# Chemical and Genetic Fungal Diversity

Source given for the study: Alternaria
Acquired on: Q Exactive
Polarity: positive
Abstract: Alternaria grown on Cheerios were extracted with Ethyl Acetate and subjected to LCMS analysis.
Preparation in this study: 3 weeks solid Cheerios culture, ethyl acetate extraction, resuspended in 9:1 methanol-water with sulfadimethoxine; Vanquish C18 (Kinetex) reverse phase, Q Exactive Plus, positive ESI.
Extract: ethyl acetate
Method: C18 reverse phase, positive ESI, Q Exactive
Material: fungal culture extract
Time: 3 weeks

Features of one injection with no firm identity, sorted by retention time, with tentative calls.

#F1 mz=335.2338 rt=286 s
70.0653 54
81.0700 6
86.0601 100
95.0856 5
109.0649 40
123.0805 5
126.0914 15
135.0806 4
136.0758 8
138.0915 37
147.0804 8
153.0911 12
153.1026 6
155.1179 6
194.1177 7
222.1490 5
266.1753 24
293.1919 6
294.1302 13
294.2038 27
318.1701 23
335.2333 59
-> Fragments with one fitting formula: 155.1179 C8H15N2O+, 153.1026 C8H13N2O+, 153.0911 C9H13O2+, 138.0915 C8H12NO+, 136.0758 C8H10NO+, 126.0914 C7H12NO+, 109.0649 C7H9O+, 95.0856 C7H11+, 86.0601 C4H8NO+, 81.0700 C6H9+, 70.0653 C4H8N+. Commonly read as 70.0653 (proline immonium), though other structures fit.

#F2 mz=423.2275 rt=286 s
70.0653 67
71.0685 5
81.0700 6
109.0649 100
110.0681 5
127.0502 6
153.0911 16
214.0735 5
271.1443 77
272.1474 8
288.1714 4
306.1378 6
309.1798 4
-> Candidate ion formulas, none certain: C25H31N2O4+ (74% of fragment height). The first would be C25H30N2O4 as [M+H]+. Assuming C25H31N2O4+: assigned ions: 271.1443 C16H19N2O2+, 153.0911 C9H13O2+, 127.0502 C5H7N2O2+, 109.0649 C7H9O+, 81.0700 C6H9+, 70.0653 C4H8N+.

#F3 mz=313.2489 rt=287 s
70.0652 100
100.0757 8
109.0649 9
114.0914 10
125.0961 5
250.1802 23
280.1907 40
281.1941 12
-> Likely formula C17H32N2O3 ([M+H]+, ion C17H33N2O3+).
Fragment ions: 70.0652 = C4H8N+; 100.0757 = C5H10NO+; 109.0649 = C7H9O+; 114.0914 = C6H12NO+ (C11H21NO2 lost); 125.0961 = C8H13O+ (C9H20N2O2 lost); 250.1802 = C15H24NO2+ (C2H9NO lost)

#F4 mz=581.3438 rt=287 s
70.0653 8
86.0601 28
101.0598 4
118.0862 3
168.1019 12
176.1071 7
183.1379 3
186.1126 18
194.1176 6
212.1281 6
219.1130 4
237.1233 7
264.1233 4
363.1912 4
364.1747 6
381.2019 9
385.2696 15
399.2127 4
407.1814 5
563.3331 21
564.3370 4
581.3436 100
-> Ion formula probably C30H49N2O9+.
Fragment ions: 70.0653 = C4H8N+; 86.0601 = C4H8NO+; 101.0598 = C5H9O2+; 118.0862 = C5H12NO2+; 168.1019 = C9H14NO2+; 176.1071 = C11H14NO+; 183.1379 = C11H19O2+; 186.1126 = C9H16NO3+; 194.1176 = C11H16NO2+; 212.1281 = C11H18NO3+; 219.1130 = C12H15N2O2+; 237.1233 = C12H17N2O3+; 264.1233 = C14H18NO4+; 363.1912 = C19H27N2O5+; 364.1747 = C19H26NO6+; 381.2019 = C19H29N2O6+; 385.2696 = C20H37N2O5+ (C10H12O4 lost); 399.2127 = C19H31N2O7+ (C11H18O2 lost); 407.1814 = C20H27N2O7+ (C10H22O2 lost); 563.3331 = C30H47N2O8+ (H2O lost); 581.3436 = C30H49N2O9+ (precursor)

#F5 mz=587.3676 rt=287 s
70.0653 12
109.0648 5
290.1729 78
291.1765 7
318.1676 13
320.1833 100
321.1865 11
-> Fragments with one fitting formula: 109.0648 C7H9O+, 70.0653 C4H8N+.

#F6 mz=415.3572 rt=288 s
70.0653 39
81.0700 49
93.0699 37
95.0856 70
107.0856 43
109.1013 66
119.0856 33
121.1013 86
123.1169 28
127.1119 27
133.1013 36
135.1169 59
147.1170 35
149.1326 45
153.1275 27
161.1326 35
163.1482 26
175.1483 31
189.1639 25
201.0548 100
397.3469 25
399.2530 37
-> Losses from the precursor: H2O to 397.3469. Fragments with one fitting formula: 163.1482 C12H19+, 161.1326 C12H17+, 153.1275 C10H17O+, 149.1326 C11H17+, 147.1170 C11H15+, 135.1169 C10H15+, 133.1013 C10H13+, 127.1119 C8H15O+, 123.1169 C9H15+, 121.1013 C9H13+, 119.0856 C9H11+, 109.1013 C8H13+, 107.0856 C8H11+, 95.0856 C7H11+, 93.0699 C7H9+, 81.0700 C6H9+, 70.0653 C4H8N+. Commonly read as 70.0653 (proline immonium), though other structures fit.

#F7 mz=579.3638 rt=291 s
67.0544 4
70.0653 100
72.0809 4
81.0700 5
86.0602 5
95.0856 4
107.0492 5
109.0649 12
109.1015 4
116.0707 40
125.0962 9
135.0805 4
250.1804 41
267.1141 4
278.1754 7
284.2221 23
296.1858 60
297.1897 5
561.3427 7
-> Ion formula probably C31H51N2O8+.
Fragment ions: 67.0544 = C5H7+; 70.0653 = C4H8N+; 72.0809 = C4H10N+; 81.0700 = C6H9+; 86.0602 = C4H8NO+; 95.0856 = C7H11+; 107.0492 = C7H7O+; 109.0649 = C7H9O+; 109.1015 = C8H13+; 116.0707 = C5H10NO2+; 125.0962 = C8H13O+; 135.0805 = C9H11O+; 250.1804 = C15H24NO2+; 278.1754 = C16H24NO3+; 284.2221 = C16H30NO3+; 296.1858 = C16H26NO4+

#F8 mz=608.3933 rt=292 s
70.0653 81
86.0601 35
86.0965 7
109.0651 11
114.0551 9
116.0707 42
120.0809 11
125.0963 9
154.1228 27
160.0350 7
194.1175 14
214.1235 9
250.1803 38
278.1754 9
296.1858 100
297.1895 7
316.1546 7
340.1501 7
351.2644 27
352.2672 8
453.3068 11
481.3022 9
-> Fragments with one fitting formula: 154.1228 C9H16NO+, 125.0963 C8H13O+, 120.0809 C8H10N+, 116.0707 C5H10NO2+, 114.0551 C5H8NO2+, 109.0651 C7H9O+, 86.0965 C5H12N+, 86.0601 C4H8NO+, 70.0653 C4H8N+. Commonly read as 70.0653 (proline immonium), though other structures fit.
